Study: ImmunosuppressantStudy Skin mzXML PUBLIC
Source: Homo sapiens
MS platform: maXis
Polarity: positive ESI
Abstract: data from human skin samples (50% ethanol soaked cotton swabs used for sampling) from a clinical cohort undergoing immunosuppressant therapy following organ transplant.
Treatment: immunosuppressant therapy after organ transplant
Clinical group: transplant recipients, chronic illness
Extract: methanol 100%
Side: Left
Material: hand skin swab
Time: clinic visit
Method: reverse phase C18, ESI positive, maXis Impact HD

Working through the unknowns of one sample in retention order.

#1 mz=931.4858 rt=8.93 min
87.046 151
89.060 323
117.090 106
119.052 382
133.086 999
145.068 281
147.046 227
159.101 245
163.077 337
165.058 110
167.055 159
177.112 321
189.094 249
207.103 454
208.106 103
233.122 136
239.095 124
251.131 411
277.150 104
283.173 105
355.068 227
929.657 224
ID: Low-mass fragments fit 133.086 C6H13O3+, 89.060 C4H9O2+. Commonly read as 133.086 (polyethylene glycol unit), 89.060 (polyethylene glycol unit), though other structures fit. No confident formula. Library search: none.

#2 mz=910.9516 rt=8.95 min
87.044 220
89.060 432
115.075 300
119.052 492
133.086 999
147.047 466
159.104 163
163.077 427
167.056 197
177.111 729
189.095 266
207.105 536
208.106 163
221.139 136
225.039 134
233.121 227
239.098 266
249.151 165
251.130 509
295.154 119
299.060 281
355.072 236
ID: Low-mass fragments fit 89.060 C4H9O2+, 87.044 C4H7O2+. Commonly read as 89.060 (polyethylene glycol unit), though other structures fit. No confident formula. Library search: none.

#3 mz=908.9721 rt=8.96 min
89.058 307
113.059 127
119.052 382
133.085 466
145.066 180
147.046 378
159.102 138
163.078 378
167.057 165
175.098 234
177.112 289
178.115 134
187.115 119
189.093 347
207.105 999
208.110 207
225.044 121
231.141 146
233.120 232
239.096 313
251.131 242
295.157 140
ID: Low-mass fragments fit 159.102 C8H15O3+. No confident formula. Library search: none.

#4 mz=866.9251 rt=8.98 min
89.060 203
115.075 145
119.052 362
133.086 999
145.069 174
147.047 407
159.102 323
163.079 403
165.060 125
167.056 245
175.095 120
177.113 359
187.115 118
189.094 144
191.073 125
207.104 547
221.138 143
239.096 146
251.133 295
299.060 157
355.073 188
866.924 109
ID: Low-mass fragments fit 159.102 C8H15O3+, 89.060 C4H9O2+. Commonly read as 89.060 (polyethylene glycol unit), though other structures fit. No confident formula. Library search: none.

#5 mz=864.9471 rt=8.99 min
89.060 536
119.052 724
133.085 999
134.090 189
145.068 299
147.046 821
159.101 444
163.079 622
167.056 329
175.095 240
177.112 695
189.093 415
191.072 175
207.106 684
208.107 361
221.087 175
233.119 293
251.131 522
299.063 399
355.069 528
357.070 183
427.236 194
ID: Low-mass fragments fit 89.060 C4H9O2+. Commonly read as 89.060 (polyethylene glycol unit), though other structures fit. No confident formula. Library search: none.

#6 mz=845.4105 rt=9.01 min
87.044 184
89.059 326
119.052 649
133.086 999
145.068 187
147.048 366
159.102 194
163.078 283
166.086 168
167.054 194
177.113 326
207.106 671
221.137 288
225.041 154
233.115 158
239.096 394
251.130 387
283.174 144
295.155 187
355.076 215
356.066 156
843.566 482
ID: Low-mass fragments fit 159.102 C8H15O3+, 87.044 C4H7O2+. No confident formula. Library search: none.

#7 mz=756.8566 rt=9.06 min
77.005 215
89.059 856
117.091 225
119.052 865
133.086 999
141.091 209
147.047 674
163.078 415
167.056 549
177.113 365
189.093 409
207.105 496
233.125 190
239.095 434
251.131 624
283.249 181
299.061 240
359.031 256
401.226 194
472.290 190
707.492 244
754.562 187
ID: Low-mass fragments fit 141.091 C8H13O2+, 89.059 C4H9O2+. Commonly read as 89.059 (polyethylene glycol unit), though other structures fit. No confident formula. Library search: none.

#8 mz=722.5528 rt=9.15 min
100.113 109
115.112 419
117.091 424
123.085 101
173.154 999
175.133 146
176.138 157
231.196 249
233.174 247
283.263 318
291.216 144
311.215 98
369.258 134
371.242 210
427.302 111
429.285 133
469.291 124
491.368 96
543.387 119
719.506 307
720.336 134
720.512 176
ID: Low-mass fragments fit 173.154 C10H21O2+, 117.091 C6H13O2+, 115.112 C7H15O+, 100.113 C6H14N+. No confident formula. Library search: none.
